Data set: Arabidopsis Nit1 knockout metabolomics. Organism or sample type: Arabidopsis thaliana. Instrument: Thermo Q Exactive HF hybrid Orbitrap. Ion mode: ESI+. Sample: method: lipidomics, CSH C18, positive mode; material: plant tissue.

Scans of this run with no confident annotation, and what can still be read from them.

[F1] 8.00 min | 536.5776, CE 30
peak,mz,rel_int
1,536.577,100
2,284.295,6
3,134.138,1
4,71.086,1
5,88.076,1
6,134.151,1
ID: Best ion formula, uncertain: C36H74NO+. Class: Fatty Acyls. (p = 0.83).
Peaks:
- 536.577: C36H74NO+ (precursor)
- 284.295: C18H38NO+
- 88.076: C4H10NO+
- 71.086: C5H11+

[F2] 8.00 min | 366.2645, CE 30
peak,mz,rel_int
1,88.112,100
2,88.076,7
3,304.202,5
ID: Best ion formula, uncertain: C21H36NO4+. (p = 0.68).
Peaks:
- 88.112: C5H14N+
- 88.076: C4H10NO+

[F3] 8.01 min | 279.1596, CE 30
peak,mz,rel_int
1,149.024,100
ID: Tentatively Dibutyl phthalate, CCCCOC(=O)c1ccccc1C(=O)OCCCC or a related isomer (C16H22O4, [M+H]+). Class: Benzene and substituted derivatives. (p = 0.61).
Possible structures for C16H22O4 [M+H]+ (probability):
- Dibutyl phthalate, CCCCOC(=O)c1ccccc1C(=O)OCCCC, p=0.47
- Diisobutyl phthalate, CC(C)COC(=O)c1ccccc1C(=O)OCC(C)C, p=0.06
- Octyl hydrogen phthalate, CCCCCCCCOC(=O)c1ccccc1C(=O)O, p=0.05
- other, p=0.42
Peaks:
- 149.024: C8H5O3+

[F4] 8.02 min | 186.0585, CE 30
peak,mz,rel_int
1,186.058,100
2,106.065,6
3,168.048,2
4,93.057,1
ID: Best ion formula, uncertain: C8H12NO2S+. The call may need more than this one scan. (p = 0.82).
Peaks:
- 186.058: C8H12NO2S+ (precursor)
- 168.048: C8H10NOS+
- 106.065: C7H8N+
- 93.057: C6H7N+•

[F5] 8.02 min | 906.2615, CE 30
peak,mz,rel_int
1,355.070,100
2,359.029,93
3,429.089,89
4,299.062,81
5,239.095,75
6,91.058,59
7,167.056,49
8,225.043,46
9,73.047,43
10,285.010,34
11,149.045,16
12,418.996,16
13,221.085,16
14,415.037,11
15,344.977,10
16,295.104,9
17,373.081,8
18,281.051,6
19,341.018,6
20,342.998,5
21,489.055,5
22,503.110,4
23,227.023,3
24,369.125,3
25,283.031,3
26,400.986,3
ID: Reads as siloxane background ion. (p = 0.95)

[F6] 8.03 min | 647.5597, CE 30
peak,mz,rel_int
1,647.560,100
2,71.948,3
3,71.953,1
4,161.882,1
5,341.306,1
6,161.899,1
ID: Composition C39H76NaO5+; not identified further. This ion alone may not settle the call.

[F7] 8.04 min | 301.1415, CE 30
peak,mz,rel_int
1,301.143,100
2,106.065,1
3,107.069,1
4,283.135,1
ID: Best ion formula, uncertain: C16H22NaO4+. A better scan would help confirm this.

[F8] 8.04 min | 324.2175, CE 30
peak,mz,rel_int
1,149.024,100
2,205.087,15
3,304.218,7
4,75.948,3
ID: Likely formula C18H26O4 ([M+NH4]+, ion C18H30NO4+). Class: Benzene and substituted derivatives. (p = 0.96).
Possible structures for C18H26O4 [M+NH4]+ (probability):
- 1-O-butyl 2-O-hexyl benzene-1,2-dicarboxylate, CCCCCCOC(=O)c1ccccc1C(=O)OCCCC, p=0.13
- other, p=0.87
Peaks:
- 149.024: C8H5O3+

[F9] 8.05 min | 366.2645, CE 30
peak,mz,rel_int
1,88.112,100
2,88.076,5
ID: Best ion formula, uncertain: C21H36NO4+. (p = 0.85).
Possible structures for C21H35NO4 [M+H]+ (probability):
- CCCCCCCCCCCCNC(Cc1ccc(O)c(O)c1)C(=O)O, p=0.07
- other, p=0.93
Peaks:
- 88.112: C5H14N+
- 88.076: C4H10NO+

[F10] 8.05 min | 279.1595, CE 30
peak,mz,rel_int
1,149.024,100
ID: Tentatively Dibutyl phthalate, CCCCOC(=O)c1ccccc1C(=O)OCCCC or a related isomer (C16H22O4, [M+H]+). Class: Benzene and substituted derivatives. (p = 0.61).
Possible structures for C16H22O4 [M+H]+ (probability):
- Dibutyl phthalate, CCCCOC(=O)c1ccccc1C(=O)OCCCC, p=0.48
- Diisobutyl phthalate, CC(C)COC(=O)c1ccccc1C(=O)OCC(C)C, p=0.06
- Octyl hydrogen phthalate, CCCCCCCCOC(=O)c1ccccc1C(=O)O, p=0.05
- other, p=0.41
Peaks:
- 149.024: C8H5O3+

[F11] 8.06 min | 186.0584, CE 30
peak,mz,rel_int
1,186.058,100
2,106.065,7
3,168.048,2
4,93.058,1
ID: Best ion formula, uncertain: C8H12NO2S+. The call may need more than this one scan. (p = 0.81).
Peaks:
- 186.058: C8H12NO2S+ (precursor)
- 168.048: C8H10NOS+
- 106.065: C7H8N+
- 93.058: C6H7N+•

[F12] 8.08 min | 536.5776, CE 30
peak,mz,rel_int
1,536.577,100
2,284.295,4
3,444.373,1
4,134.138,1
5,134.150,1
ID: Likely formula C36H73NO ([M+H]+, ion C36H74NO+). (p = 0.85).
Possible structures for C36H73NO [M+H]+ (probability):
- N-octadecyloctadecanamide, CCCCCCCCCCCCCCCCCCNC(=O)CCCCCCCCCCCCCCCCC, p=0.46
- 16-methyl-N-(16-methylheptadecyl)heptadecanamide, CC(C)CCCCCCCCCCCCCCCNC(=O)CCCCCCCCCCCCCCC(C)C, p=0.08
- other, p=0.46
Peaks:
- 536.577: C36H74NO+ (precursor)
- 284.295: C18H38NO+

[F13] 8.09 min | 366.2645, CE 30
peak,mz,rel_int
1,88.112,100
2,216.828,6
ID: Composition C21H36NO4+; not identified further. A better scan would help confirm this. (p = 0.97).
Peaks:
- 88.112: C5H14N+

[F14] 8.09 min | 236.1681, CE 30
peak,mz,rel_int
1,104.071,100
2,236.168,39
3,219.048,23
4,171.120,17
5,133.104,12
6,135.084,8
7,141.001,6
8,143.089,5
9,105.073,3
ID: Candidate ion formulas, none certain: C11H26NO2S+, score 0.73. Assuming C11H26NO2S+: main product ions: 171.120 C10H19S+, 143.089 C8H15S+, 135.084 C6H15OS+, 133.104 C7H17S+, 104.071 C4H10NO2+.

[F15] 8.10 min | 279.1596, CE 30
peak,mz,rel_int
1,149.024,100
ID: Tentatively Dibutyl phthalate, CCCCOC(=O)c1ccccc1C(=O)OCCCC or a related isomer (C16H22O4, [M+H]+). (p = 0.62).
Possible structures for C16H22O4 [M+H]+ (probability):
- Dibutyl phthalate, CCCCOC(=O)c1ccccc1C(=O)OCCCC, p=0.48
- Diisobutyl phthalate, CC(C)COC(=O)c1ccccc1C(=O)OCC(C)C, p=0.06
- Octyl hydrogen phthalate, CCCCCCCCOC(=O)c1ccccc1C(=O)O, p=0.06
- other, p=0.40
Peaks:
- 149.024: C8H5O3+

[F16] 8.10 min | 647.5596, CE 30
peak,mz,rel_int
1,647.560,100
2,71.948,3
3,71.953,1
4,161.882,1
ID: Composition C39H76NaO5+; not identified further. This ion alone may not settle the call.

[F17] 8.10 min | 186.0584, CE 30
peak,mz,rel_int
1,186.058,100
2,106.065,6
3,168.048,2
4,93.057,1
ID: Best ion formula, uncertain: C8H12NO2S+. The call may need more than this one scan. (p = 0.82).
Peaks:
- 186.058: C8H12NO2S+ (precursor)
- 168.048: C8H10NOS+
- 106.065: C7H8N+
- 93.057: C6H7N+•

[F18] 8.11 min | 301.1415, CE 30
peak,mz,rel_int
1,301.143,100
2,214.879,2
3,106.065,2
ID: Best ion formula, uncertain: C16H22NaO4+. A better scan would help confirm this.

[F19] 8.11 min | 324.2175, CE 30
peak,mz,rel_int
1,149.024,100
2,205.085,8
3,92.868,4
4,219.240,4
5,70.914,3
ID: Tentatively Dipentyl phthalate, CCCCCOC(=O)c1ccccc1C(=O)OCCCCC or a related isomer (C18H26O4, [M+NH4]+). Class: Benzene and substituted derivatives. (p = 0.52).
Possible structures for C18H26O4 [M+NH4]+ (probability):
- Dipentyl phthalate, CCCCCOC(=O)c1ccccc1C(=O)OCCCCC, p=0.11
- other, p=0.89
Peaks:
- 149.024: C8H5O3+
